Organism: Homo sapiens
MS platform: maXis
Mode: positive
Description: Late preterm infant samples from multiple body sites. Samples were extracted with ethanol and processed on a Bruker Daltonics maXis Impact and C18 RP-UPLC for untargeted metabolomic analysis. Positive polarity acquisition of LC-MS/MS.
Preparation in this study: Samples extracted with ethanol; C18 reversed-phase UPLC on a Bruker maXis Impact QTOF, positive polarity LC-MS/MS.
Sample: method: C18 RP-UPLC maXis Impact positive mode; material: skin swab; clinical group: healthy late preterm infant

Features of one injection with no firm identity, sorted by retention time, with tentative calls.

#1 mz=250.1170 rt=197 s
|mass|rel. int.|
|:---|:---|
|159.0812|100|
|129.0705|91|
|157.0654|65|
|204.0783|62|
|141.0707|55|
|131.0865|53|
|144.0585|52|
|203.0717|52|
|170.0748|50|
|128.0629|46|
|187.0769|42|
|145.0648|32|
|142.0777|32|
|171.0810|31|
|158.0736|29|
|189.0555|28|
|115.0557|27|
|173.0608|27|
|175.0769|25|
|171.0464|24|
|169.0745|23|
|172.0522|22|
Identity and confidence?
Ion formula probably C14H17O4+. The selected precursor is its M+1 isotope peak. (p = 0.80)

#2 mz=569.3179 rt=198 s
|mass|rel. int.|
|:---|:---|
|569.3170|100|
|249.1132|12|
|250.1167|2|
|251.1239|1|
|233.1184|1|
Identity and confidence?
Likely dodecaethylene glycol, OCCOCCOCCOCCOCCOCCOCCOCCOCCOCCOCCOCCO (C24H50O13, [M+Na]+). Another ion of the same compound would help confirm this. (p = 0.72).
Peak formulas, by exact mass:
- m/z 569.3170 C24H50NaO13+ precursor
- m/z 249.1132 C14H17O4+
- m/z 233.1184 C14H17O3+

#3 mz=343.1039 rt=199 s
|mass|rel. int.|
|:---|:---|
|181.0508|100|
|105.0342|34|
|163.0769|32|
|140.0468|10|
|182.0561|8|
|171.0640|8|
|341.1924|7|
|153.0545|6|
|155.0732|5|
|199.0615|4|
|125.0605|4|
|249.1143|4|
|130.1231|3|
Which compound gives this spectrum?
[M+H-H2O]+ of C15H20O10; a weak lead is COc1cc(C(=O)OCC2OC(O)C(O)C(O)C2O)cc(OC)c1O or something close to it. (p = 0.51).
Peak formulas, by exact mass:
- m/z 199.0615 C9H11O5+
- m/z 181.0508 C9H9O4+
- m/z 171.0640 C8H11O4+
- m/z 163.0769 C10H11O2+
- m/z 153.0545 C8H9O3+
- m/z 125.0605 C7H9O2+
- m/z 105.0342 C7H5O+
Ranked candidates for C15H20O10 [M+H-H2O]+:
- COc1cc(C(=O)OCC2OC(O)C(O)C(O)C2O)cc(OC)c1O 30%
- Benzoic acid + 1O, 2MeO, O-Hex, COc1cc(C(=O)OC2OC(CO)C(O)C(O)C2O)cc(OC)c1O 8%
- COc1cc(C(=O)OC2C(O)OC(CO)C(O)C2O)cc(OC)c1O 5%
- COc1cc(C(=O)OC2C(O)C(O)OC(CO)C2O)cc(OC)c1O (in silico) 4%
- not listed 53%

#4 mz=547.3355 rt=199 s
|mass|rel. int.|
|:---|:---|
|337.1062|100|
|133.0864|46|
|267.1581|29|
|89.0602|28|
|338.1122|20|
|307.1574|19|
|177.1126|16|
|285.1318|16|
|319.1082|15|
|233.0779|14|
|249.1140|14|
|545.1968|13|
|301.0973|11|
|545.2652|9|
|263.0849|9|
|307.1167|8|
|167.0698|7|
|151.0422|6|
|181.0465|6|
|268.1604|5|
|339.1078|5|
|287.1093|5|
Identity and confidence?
Ion formula C24H51O13+; adduct and structure open.

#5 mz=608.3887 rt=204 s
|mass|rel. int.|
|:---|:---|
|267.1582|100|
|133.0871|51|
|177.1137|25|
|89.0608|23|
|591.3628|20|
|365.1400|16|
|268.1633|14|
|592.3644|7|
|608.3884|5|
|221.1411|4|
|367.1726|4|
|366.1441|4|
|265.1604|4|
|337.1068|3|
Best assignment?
Likely HO-PEG13-OH, OCCOCCOCCOCCOCCOCCOCCOCCOCCOCCOCCOCCOCCO (C26H54O14, [M+NH4]+). (p = 0.72).
Peak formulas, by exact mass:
- m/z 608.3884 C26H58NO14+ precursor
- m/z 591.3628 C26H55O14+ loss of NH3
- m/z 267.1582 C15H23O4+
- m/z 177.1137 C8H17O4+
- m/z 133.0871 C6H13O3+
- m/z 89.0608 C4H9O2+
Ranked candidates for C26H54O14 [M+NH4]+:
- HO-PEG13-OH, OCCOCCOCCOCCOCCOCCOCCOCCOCCOCCOCCOCCOCCO 72%
- not listed 28%

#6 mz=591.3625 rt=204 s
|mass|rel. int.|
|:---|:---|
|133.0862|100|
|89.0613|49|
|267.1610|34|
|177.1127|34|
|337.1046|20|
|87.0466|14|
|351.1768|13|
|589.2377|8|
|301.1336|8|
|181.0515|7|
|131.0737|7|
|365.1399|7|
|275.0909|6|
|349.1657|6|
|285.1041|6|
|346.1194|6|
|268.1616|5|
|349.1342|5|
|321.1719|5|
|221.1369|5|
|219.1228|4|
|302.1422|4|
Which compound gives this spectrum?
Likely HO-PEG13-OH, OCCOCCOCCOCCOCCOCCOCCOCCOCCOCCOCCOCCOCCO (C26H54O14, [M+H]+). (p = 0.76).
Peak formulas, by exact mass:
- m/z 349.1342 C11H25O12+
- m/z 321.1719 C18H25O5+
- m/z 275.0909 C15H15O5+
- m/z 267.1610 C15H23O4+
- m/z 221.1369 C10H21O5+
- m/z 219.1228 C10H19O5+
- m/z 181.0515 C9H9O4+
- m/z 177.1127 C8H17O4+
- m/z 133.0862 C6H13O3+
- m/z 89.0613 C4H9O2+
Ranked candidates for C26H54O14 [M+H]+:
- HO-PEG13-OH, OCCOCCOCCOCCOCCOCCOCCOCCOCCOCCOCCOCCOCCO 76%
- not listed 24%

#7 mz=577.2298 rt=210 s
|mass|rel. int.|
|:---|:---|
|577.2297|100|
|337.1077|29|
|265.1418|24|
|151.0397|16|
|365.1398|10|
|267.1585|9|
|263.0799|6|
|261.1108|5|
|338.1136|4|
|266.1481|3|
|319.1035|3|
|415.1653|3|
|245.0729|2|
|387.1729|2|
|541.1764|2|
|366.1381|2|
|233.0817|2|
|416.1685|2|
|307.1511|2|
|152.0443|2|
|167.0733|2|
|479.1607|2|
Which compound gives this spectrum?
[M+Na]+ of C27H38O12; a weak lead is Ssioriside, COc1cc(CC(CO)C(COC2OCC(O)C(O)C2O)Cc2cc(OC)c(O)c(OC)c2)cc(OC)c1O or something close to it. Another ion of the same compound would help confirm this. (p = 0.50).
Peak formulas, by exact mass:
- m/z 577.2297 C27H38NaO12+ precursor
- m/z 479.1607 C23H27O11+ loss of C4H11NaO
- m/z 415.1653 C19H27O10+
- m/z 233.0817 C13H13O4+
- m/z 151.0397 C8H7O3+

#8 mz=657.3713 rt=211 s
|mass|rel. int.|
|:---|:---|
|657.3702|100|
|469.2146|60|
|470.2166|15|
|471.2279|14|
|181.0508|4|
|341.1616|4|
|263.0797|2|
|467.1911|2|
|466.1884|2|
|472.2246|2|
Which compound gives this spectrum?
Ion formula probably C28H58NaO15+. Another ion of the same compound would help confirm this.

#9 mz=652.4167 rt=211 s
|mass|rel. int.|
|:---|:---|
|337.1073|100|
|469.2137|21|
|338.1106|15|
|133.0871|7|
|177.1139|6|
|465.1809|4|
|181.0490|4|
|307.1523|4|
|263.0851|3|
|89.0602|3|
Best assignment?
Ion formula probably C28H62NO15+. This scan alone may not settle the call.

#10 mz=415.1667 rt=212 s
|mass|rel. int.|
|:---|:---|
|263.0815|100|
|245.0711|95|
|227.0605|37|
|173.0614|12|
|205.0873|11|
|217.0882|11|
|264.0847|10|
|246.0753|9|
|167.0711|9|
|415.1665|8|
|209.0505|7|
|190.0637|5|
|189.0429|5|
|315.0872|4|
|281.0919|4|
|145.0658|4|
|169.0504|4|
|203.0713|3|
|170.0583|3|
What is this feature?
Reads as metal adduct ion. (p = 0.81)

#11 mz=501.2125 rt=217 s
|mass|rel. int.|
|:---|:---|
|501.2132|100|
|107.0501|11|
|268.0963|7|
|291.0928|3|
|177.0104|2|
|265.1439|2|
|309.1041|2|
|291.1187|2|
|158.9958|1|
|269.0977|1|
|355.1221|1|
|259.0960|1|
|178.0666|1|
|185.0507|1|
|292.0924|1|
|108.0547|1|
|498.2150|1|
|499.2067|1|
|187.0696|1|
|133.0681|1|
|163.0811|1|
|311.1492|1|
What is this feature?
[M+Na]+ of C25H34O9; a weak lead is OCC1OC(OC(CCc2ccc(O)cc2)CC(O)CCc2ccc(O)cc2)C(O)C(O)C1O or something close to it. Another ion of the same compound would help confirm this. (p = 0.51).
Peak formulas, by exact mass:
- m/z 291.1187 C14H20NaO5+
- m/z 107.0501 C7H7O+

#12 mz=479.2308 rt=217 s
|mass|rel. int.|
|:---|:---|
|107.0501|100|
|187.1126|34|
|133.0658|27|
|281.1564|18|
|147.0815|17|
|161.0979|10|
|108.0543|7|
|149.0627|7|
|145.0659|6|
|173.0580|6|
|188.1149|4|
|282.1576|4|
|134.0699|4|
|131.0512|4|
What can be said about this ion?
[M+H]+ of C25H34O9; a weak lead is OCC1OC(OC(CCc2ccc(O)cc2)CC(O)CCc2ccc(O)cc2)C(O)C(O)C1O or something close to it. Likely class: Diarylheptanoids. (p = 0.51).
Peak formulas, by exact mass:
- m/z 281.1564 C19H21O2+
- m/z 187.1126 C13H15O+
- m/z 173.0580 C11H9O2+
- m/z 161.0979 C11H13O+
- m/z 147.0815 C10H11O+
- m/z 145.0659 C10H9O+
- m/z 133.0658 C9H9O+
- m/z 107.0501 C7H7O+
Ranked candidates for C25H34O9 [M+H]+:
- OCC1OC(OC(CCc2ccc(O)cc2)CC(O)CCc2ccc(O)cc2)C(O)C(O)C1O 32%
- OCC1OC(OC(CCc2ccc(O)cc2)C(O)CCCc2ccc(O)cc2)C(O)C(O)C1O 4%
- not listed 64%

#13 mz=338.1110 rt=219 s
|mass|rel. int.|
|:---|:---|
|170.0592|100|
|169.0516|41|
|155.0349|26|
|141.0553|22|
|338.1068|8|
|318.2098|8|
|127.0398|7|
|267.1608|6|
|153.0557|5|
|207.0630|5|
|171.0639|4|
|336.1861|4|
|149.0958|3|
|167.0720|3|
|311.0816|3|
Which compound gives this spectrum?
Tentatively Diethylene glycol dibenzoate, O=C(OCCOCCOC(=O)c1ccccc1)c1ccccc1 (C18H18O5, [M+Na]+). The selected precursor is its M+1 isotope peak. (p = 0.50)

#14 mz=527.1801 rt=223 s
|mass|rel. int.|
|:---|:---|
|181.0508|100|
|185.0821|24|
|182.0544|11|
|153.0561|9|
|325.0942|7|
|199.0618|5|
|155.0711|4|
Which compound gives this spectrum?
[M+H]+ of C24H30O13; a weak lead is COc1cc(C(=O)OCC2OC(Oc3cc(OC)c(OC)c(OC)c3)C(O)C(O)C2O)cc(OC)c1O or something close to it. Likely class: Tannins. (p = 0.53).
Peak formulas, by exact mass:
- m/z 325.0942 C15H17O8+
- m/z 199.0618 C9H11O5+
- m/z 185.0821 C9H13O4+
- m/z 181.0508 C9H9O4+
- m/z 155.0711 C8H11O3+
- m/z 153.0561 C8H9O3+
Ranked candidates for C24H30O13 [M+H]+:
- COc1cc(C(=O)OCC2OC(Oc3cc(OC)c(OC)c(OC)c3)C(O)C(O)C2O)cc(OC)c1O 12%
- COc1cc(OC)c(OC2OC(COC(=O)c3cc(OC)c(O)c(OC)c3)C(O)C(O)C2O)c(OC)c1 (in silico) 4%
- not listed 84%

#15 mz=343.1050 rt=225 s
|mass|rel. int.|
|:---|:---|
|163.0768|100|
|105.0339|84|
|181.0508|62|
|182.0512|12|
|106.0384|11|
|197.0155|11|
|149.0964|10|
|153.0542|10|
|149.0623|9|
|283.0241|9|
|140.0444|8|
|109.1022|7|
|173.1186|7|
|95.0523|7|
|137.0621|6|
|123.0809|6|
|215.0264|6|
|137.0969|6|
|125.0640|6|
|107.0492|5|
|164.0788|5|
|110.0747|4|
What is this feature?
[M+H-H2O]+ of C15H20O10; a weak lead is COc1cc(C(=O)OCC2OC(O)C(O)C(O)C2O)cc(OC)c1O or something close to it. (p = 0.50).
Peak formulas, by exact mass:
- m/z 181.0508 C9H9O4+
- m/z 163.0768 C10H11O2+
- m/z 153.0542 C8H9O3+
- m/z 149.0964 C10H13O+
- m/z 137.0969 C9H13O+
- m/z 123.0809 C8H11O+
- m/z 109.1022 C8H13+
- m/z 107.0492 C7H7O+
- m/z 105.0339 C7H5O+
Ranked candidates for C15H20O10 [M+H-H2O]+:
- COc1cc(C(=O)OCC2OC(O)C(O)C(O)C2O)cc(OC)c1O 29%
- Benzoic acid + 1O, 2MeO, O-Hex, COc1cc(C(=O)OC2OC(CO)C(O)C(O)C2O)cc(OC)c1O 8%
- COc1cc(C(=O)OC2C(O)OC(CO)C(O)C2O)cc(OC)c1O 5%
- COc1cc(C(=O)OC2C(O)C(O)OC(CO)C2O)cc(OC)c1O (in silico) 4%
- not listed 54%

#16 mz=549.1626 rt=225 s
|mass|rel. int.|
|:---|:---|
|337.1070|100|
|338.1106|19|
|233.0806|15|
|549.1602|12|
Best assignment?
[M+Na]+ of C24H30O13; a weak lead is COc1cc(C(=O)OCC2OC(Oc3cc(OC)c(OC)c(OC)c3)C(O)C(O)C2O)cc(OC)c1O or something close to it. Another ion of the same compound would help confirm this. (p = 0.51).
Peak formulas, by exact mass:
- m/z 549.1602 C24H30NaO13+ precursor
- m/z 337.1070 C18H18NaO5+

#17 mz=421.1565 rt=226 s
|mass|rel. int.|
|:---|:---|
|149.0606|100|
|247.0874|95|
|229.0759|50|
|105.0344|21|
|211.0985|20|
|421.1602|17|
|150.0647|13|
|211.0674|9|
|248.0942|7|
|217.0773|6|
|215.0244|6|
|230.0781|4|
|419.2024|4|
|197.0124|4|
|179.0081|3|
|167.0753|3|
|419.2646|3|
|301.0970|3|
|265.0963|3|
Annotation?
Ranked ion formulas (unconfirmed): C15H25N4O10+ (94% of fragment height).

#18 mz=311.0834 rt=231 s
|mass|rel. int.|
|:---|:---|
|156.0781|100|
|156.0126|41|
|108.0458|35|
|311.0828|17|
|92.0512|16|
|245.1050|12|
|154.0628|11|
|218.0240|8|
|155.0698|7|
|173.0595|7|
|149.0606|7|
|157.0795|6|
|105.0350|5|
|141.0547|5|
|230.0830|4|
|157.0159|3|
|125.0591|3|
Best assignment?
Likely Sulfadimethoxine, COc1cc(NS(=O)(=O)c2ccc(N)cc2)nc(OC)n1 (C12H14N4O4S, [M+H]+). Likely class: Benzene and substituted derivatives. (p = 0.79).
Peak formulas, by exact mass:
- m/z 311.0828 C12H15N4O4S+ precursor
- m/z 245.1050 C12H13N4O2+ loss of H2O2S
- m/z 218.0240 C6H8N3O4S+ loss of C6H7N
- m/z 156.0781 C6H10N3O2+
- m/z 156.0126 C6H6NO2S+
- m/z 155.0698 C8H11O3+
- m/z 149.0606 C9H9O2+
- m/z 141.0547 C7H9O3+
- m/z 108.0458 C6H6NO+
- m/z 105.0350 C7H5O+
Ranked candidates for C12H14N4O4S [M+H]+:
- Sulfadimethoxine, COc1cc(NS(=O)(=O)c2ccc(N)cc2)nc(OC)n1 79%
- sulphamoprine, COc1cc(OC)nc(NS(=O)(=O)c2ccc(N)cc2)n1 9%
- Sulfadoxine, COc1ncnc(NS(=O)(=O)c2ccc(N)cc2)c1OC 5%
- not listed 7%

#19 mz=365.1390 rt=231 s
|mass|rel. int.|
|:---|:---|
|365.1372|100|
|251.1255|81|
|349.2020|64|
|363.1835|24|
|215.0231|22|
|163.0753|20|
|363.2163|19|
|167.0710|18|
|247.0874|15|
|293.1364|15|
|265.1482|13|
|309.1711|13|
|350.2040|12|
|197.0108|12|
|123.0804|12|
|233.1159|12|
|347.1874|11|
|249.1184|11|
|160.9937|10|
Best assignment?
Ion formula C20H22NaO5+; adduct and structure open. Another ion of the same compound would help confirm this.

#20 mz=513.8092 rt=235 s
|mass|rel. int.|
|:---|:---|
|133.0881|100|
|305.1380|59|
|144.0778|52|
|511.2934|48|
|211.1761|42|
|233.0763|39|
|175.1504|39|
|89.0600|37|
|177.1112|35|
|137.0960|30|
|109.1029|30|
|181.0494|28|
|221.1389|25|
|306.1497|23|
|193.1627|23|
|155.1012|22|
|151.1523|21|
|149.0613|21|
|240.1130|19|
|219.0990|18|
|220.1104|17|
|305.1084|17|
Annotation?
Fragments with one fitting formula: 109.1029 C8H13+, 89.0600 C4H9O2+.

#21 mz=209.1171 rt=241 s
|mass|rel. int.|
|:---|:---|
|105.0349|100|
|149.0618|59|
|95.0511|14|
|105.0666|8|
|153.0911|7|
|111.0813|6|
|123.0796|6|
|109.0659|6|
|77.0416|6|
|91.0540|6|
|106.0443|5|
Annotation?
Ion C12H17O3+, likely [M+H]+ of C12H16O3; structure open. Likely class: Benzene and substituted derivatives. This scan alone may not settle the call. (p = 0.93).
Peak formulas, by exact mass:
- m/z 153.0911 C9H13O2+ loss of C3H4O
- m/z 149.0618 C9H9O2+ loss of C3H8O
- m/z 123.0796 C8H11O+ loss of C4H6O2
- m/z 111.0813 C7H11O+ loss of C5H6O2
- m/z 109.0659 C7H9O+
- m/z 105.0349 C7H5O+
- m/z 95.0511 C6H7O+
- m/z 91.0540 C7H7+
Ranked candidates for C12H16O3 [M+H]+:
- 2-propoxyethyl benzoate, CCCOCCOC(=O)c1ccccc1 30%
- 2-propan-2-yloxyethyl benzoate, CC(C)OCCOC(=O)c1ccccc1 8%
- not listed 62%

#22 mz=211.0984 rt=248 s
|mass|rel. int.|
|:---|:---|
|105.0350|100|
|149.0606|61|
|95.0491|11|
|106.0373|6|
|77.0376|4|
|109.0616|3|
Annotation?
Likely 2-(2-Hydroxyethoxy)ethyl benzoate, O=C(OCCOCCO)c1ccccc1 (C11H14O4, [M+H]+). (p = 0.75).
Peak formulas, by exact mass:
- m/z 149.0606 C9H9O2+ loss of C2H6O2
- m/z 105.0350 C7H5O+ benzoyl
- m/z 95.0491 C6H7O+
Ranked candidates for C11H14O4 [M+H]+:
- 2-(2-Hydroxyethoxy)ethyl benzoate, O=C(OCCOCCO)c1ccccc1 75%
- not listed 25%
